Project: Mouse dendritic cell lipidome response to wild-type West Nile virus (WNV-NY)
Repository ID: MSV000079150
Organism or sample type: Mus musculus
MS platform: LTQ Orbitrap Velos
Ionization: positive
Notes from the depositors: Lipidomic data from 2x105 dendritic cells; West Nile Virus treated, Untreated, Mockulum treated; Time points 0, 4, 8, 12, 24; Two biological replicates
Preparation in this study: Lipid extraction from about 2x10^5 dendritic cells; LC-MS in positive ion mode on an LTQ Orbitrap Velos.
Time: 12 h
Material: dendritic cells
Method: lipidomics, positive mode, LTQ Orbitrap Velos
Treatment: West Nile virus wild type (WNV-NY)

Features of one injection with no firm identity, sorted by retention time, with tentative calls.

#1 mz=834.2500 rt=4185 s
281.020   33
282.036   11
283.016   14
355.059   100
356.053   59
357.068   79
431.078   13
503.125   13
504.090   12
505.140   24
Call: Reads as siloxane background ion. This scan alone may not settle the call. Estimated probability 0.92.

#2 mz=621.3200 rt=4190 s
241.176   7
271.184   13
279.082   5
309.335   13
335.147   18
337.369   17
355.382   5
433.185   12
509.216   44
565.255   100 <C29H43O7P2+ (loss of C4H8)>
Call: C33H51O7P2+; most likely C33H50O7P2 as [M+H]+. No structure assigned. Likely class: Benzene and substituted derivatives. This scan alone may not settle the call. Estimated probability 0.89.
Chance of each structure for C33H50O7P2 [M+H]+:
- CC(C)(C)c1ccc(OP2OCC3(CO2)COP(=O)(Oc2ccc(C(C)(C)C)cc2C(C)(C)C)OC3)c(C(C)(C)C)c1 (0.29)
- CC(C)(C)c1ccc(OP2(=O)OCC3(CO2)COP(=O)(c2ccc(C(C)(C)C)cc2C(C)(C)C)OC3)c(C(C)(C)C)c1 (in silico) (0.03)
- other (0.68)

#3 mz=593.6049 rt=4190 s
309.330   25 <C20H41N2+>
310.314   100 <C20H40NO+>
327.341   47 <C20H43N2O+>
593.611   2 <C38H77N2O2+ precursor>
Call: Likely CCCCCCCCCCCCCCCCCC(=O)NCCNC(=O)CCCCCCCCCCCCCCCCC or a close isomer (C38H76N2O2, [M+H]+). Estimated probability 0.75.
Chance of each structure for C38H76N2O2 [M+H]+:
- CCCCCCCCCCCCCCCCCC(=O)NCCNC(=O)CCCCCCCCCCCCCCCCC (0.75)
- other (0.25)

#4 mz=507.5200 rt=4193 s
95.087   100 <C7H11+>
97.102   68 <C7H13+>
109.102   79 <C8H13+>
111.118   43 <C8H15+>
123.118   43 <C9H15+>
135.118   26 <C10H15+>
139.113   24 <C9H15O+>
149.134   28 <C11H17+>
453.472   79 <C30H61O2+ (loss of C4H6)>
507.522   76 <C34H67O2+ precursor>
Call: Best ion formula, uncertain: C34H67O2+. Estimated probability 0.52.

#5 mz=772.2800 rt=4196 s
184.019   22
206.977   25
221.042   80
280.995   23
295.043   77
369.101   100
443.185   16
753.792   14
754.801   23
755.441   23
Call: Reads as siloxane background ion. This scan alone may not settle the call. Estimated probability 0.93.

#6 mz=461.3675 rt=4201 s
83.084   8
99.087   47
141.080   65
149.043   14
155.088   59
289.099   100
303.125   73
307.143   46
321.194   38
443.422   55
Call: Ion formula C29H49O4+; adduct and structure open. This scan alone may not settle the call. Some main peaks are unassigned, so the spectrum may be mixed.

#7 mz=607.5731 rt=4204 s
95.087   47 <C7H11+>
97.102   26 <C7H13+>
109.102   33 <C8H13+>
111.118   13 <C8H15+>
123.118   20 <C9H15+>
137.134   10 <C10H17+>
151.150   4 <C11H19+>
249.260   5 <C18H33+>
267.271   19 <C18H35O+>
607.573   100 <C39H75O4+ precursor>
Call: Ion formula C39H75O4+; adduct and structure open. Estimated probability 1.00.

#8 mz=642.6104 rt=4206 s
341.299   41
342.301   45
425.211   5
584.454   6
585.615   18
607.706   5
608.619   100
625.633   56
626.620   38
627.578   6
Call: Best ion formula, uncertain: C39H80NO5+. This scan alone may not settle the call. Some main peaks are unassigned, so the spectrum may be mixed.

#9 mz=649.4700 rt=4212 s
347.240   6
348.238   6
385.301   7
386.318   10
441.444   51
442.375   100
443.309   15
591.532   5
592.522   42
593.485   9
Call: Best ion formula, uncertain: C42H64O3P+. What was isolated is the M+2 isotope of that ion. Estimated probability 0.70.

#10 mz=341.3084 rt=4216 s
95.087   12 <C7H11+>
97.102   6 <C7H13+>
103.076   2 <C5H11O2+>
109.102   9 <C8H13+>
111.118   4 <C8H15+>
123.118   4 <C9H15+>
137.134   3 <C10H17+>
267.271   3 <C18H35O+ (loss of C3H6O2)>
285.282   10 <C18H37O2+ (loss of C3H4O)>
341.309   100 <C21H41O3+ precursor>
Call: C21H41O3+; most likely C21H40O3 as [M+H]+. No structure assigned. Estimated probability 0.71.

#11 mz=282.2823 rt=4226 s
95.087   8 <C7H11+>
97.102   14 <C7H13+>
111.118   10 <C8H15+>
114.093   11 <C6H12NO+>
128.108   10 <C7H14NO+>
135.118   10 <C10H15+>
149.134   9 <C11H17+>
247.245   31 <C18H31+ (loss of H2O + NH3)>
265.255   30 <C18H33O+ (loss of NH3)>
282.282   100 <C18H36NO+ precursor>
Call: Tentatively the lipid FA 18:1 amide (C18H35NO, [M+H]+). Estimated probability 0.53.

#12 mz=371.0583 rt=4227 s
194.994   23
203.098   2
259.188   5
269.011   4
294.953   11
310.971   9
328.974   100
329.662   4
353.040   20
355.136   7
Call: Reads as metal adduct ion. This scan alone may not settle the call. Estimated probability 0.69.

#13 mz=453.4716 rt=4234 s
95.087   29 <C7H11+>
97.102   42 <C7H13+>
103.076   53 <C5H11O2+>
117.092   25 <C6H13O2+>
121.102   26 <C9H13+>
125.097   27 <C8H13O+>
135.118   30 <C10H15+>
139.113   30 <C9H15O+>
149.134   28 <C11H17+>
453.471   100 <C30H61O2+ precursor>
Call: [M+H]+ of C30H60O2; a weak lead is methyl nonacosanoate, CCCCCCCCCCCCCCCCCCCCCCCCCCCCC(=O)OC or something close to it. Likely class: Fatty Acyls. Estimated probability 0.51.
Chance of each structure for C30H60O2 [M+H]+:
- methyl nonacosanoate, CCCCCCCCCCCCCCCCCCCCCCCCCCCCC(=O)OC (0.37)
- ethyl octacosanoate, CCCCCCCCCCCCCCCCCCCCCCCCCCCC(=O)OCC (0.06)
- Octyl docosanoate, CCCCCCCCCCCCCCCCCCCCCC(=O)OCCCCCCCC (0.04)
- other (0.53)

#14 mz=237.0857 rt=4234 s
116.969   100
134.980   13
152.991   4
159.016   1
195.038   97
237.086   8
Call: Likely calcium adduct ion: CaC8H21O3S+. Estimated probability 0.93.

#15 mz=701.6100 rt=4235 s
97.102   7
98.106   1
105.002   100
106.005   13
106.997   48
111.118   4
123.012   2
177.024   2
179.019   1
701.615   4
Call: Best ion formula, uncertain: C43H82NaO5+. This ion alone may not settle the call. Some main peaks are unassigned, so the spectrum may be mixed.
